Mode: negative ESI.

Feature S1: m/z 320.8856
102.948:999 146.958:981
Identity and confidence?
Reads as inorganic or metal-containing ion. This scan alone may not settle the call. (p = 0.77). RT 703 s. Collision energy 30.

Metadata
Organism or sample type: Ipomoea batatas
Instrument: Shimadzu LCMS-9030
Preparation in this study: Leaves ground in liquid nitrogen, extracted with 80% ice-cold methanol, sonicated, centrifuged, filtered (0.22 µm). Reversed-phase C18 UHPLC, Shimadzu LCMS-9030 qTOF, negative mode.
Material: leaves
Extract: 80% methanol
Method: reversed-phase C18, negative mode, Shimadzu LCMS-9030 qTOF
Strain: Jane
Run details: chromatography: Reversed phase; Shim pack Velox C18 (100 x 2.1 mm, 2.7 um)
Project: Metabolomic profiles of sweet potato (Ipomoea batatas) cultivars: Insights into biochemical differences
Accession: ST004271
